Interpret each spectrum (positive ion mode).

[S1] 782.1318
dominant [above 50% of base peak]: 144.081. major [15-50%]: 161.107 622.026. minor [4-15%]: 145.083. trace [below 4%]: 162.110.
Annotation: Small ions: 161.107 C10H13N2+, 144.081 C10H10N+. Observed at 2.7 min.

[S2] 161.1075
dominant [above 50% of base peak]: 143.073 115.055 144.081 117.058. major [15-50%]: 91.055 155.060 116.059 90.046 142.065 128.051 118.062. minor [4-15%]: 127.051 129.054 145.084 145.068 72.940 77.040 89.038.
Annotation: [M+H]+ of C10H12N2, probably Tryptamine, NCCc1c[nH]c2ccccc12. Likely class: Indoles and derivatives. (p = 0.79). Observed at 2.7 min.
Peak formulas, by exact mass: 89.038 C7H5+ (loss of C3H8N2); 90.046 C7H6+•; 115.055 C9H7+ (loss of CH6N2); 143.073 C10H9N+•; 144.081 C10H10N+ (loss of NH3)
Structure candidates for C10H12N2 [M+H]+, most likely first: 79% Tryptamine, NCCc1c[nH]c2ccccc12; 21% none of these

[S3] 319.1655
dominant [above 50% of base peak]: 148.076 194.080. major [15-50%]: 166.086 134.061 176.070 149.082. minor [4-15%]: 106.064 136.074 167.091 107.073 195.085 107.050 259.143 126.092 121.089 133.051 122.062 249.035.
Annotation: Likely formula C17H22N2O4 ([M+H]+, ion C17H23N2O4+). (p = 0.86). Observed at 4.1 min.
Peak formulas, by exact mass: 107.050 C7H7O+; 126.092 C7H12NO+ (loss of C10H11NO3); 134.061 C8H8NO+ (loss of C9H15NO3); 148.076 C9H10NO+ (loss of C8H13NO3); 166.086 C9H12NO2+ (loss of C8H11NO2); 176.070 C10H10NO2+ (loss of C7H13NO2); 194.080 C10H12NO3+ (loss of C7H11NO); 259.143 C15H19N2O2+ (loss of C2H4O2)

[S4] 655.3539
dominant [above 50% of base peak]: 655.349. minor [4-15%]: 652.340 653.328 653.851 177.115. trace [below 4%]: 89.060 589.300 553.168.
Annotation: Best ion formula, uncertain: C28H56NaO15+. A better scan would help confirm this. Observed at 4.0 min.

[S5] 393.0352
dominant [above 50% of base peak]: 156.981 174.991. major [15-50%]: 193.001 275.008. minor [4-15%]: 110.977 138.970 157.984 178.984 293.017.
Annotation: Tentative formulas, best first: C11H13N4O10S+, score 0.54. Top candidate: [M+H]+ of C11H12N4O10S. If C11H13N4O10S+: assigned ions: 293.017 C7H9N4O7S+, 275.008 C7H7N4O6S+, 174.991 C2H7O7S+, 138.970 C2H3O5S+. Observed at 0.5 min.

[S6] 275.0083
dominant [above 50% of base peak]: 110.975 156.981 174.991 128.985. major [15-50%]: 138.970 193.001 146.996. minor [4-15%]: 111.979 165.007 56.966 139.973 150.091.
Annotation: Likely metal adduct ion. (p = 0.84). Observed at 0.5 min.

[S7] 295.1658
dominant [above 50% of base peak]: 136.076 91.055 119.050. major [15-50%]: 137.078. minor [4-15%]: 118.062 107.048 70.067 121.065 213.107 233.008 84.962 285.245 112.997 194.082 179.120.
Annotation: Ion formula C15H23N2O4+; adduct and structure open. A better scan would help confirm this. Observed at 3.0 min.

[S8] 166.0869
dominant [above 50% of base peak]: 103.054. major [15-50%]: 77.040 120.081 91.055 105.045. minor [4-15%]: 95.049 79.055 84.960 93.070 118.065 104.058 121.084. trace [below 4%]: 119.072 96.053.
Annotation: Tentatively Phenylalanine, NC(Cc1ccccc1)C(=O)O (C9H11NO2, [M+H]+). (p = 0.66). Observed at 1.0 min.
Peak formulas, by exact mass: 77.040 C6H5+ (loss of C3H7NO2); 79.055 C6H7+ (loss of C3H5NO2); 91.055 C7H7+ (loss of C2H5NO2); 93.070 C7H9+ (loss of C2H3NO2); 95.049 C6H7O+ (loss of C3H5NO); 103.054 C8H7+ (loss of CH5NO2); 118.065 C8H8N+ (loss of CH4O2); 120.081 C8H10N+ (loss of CH2O2)
Structure candidates for C9H11NO2 [M+H]+, most likely first: 66% Phenylalanine, NC(Cc1ccccc1)C(=O)O; 34% none of these

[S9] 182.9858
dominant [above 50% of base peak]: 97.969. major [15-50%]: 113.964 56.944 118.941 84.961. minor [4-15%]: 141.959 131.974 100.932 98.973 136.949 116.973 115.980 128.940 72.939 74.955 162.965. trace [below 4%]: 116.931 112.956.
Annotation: Likely inorganic or metal-containing ion. (p = 0.80). Observed at 1.3 min.

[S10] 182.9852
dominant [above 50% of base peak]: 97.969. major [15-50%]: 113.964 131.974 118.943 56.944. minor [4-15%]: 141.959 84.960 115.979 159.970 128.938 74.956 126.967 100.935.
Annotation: Likely inorganic or metal-containing ion. (p = 0.80). Observed at 1.8 min.

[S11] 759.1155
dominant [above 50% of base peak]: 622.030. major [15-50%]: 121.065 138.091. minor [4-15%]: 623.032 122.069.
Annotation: Small ions: 138.091 C8H12NO+, 121.065 C8H9O+. Observed at 0.6 min.

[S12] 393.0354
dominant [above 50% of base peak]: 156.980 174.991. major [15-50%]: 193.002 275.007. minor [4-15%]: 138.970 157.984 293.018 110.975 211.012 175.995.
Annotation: Tentative formulas, best first: C11H13N4O10S+, score 0.55. Top candidate: [M+H]+ of C11H12N4O10S. If C11H13N4O10S+: fragment formulas: 293.018 C7H9N4O7S+, 138.970 C2H3O5S+, 110.975 CH3O4S+. Observed at 0.5 min.

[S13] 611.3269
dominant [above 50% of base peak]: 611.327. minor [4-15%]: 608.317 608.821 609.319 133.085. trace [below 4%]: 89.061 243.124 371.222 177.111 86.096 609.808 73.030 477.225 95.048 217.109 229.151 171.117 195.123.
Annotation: Small ions: 171.117 C13H15+, 86.096 C5H12N+. Observed at 3.9 min.

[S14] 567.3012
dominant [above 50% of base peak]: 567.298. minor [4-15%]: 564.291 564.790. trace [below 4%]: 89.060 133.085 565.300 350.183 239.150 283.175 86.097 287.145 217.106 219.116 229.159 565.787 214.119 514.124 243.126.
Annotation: Small ions: 89.060 C4H9O2+, 86.097 C5H12N+. Possible markers: 89.060 (polyethylene glycol unit). Observed at 3.9 min.

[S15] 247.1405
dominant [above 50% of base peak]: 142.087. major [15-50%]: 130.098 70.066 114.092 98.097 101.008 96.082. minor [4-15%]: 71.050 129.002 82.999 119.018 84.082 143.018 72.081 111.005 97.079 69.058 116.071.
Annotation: Tentatively Octopine, CC(NC(CCCNC(=N)N)C(=O)O)C(=O)O (C9H18N4O4, [M+H]+). Likely class: Carboxylic acids and derivatives. (p = 0.65). Observed at 0.2 min.
Peak formulas, by exact mass: 71.050 C4H7O+ (loss of C5H12N4O3); 72.081 C4H10N+ (loss of C5H9N3O4); 98.097 C6H12N+ (loss of C3H7N3O4); 114.092 C6H12NO+ (loss of C3H7N3O3); 116.071 C5H10NO2+ (loss of C4H9N3O2); 130.098 C5H12N3O+ (loss of C4H7NO3); 142.087 C7H12NO2+ (loss of C2H7N3O2)
Structure candidates for C9H18N4O4 [M+H]+, most likely first: 65% Octopine, CC(NC(CCCNC(=N)N)C(=O)O)C(=O)O; 35% none of these

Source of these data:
Species: Homo sapiens
Mass spectrometer: maXis
Clinical group: Crohn's disease
Material: feces
Title: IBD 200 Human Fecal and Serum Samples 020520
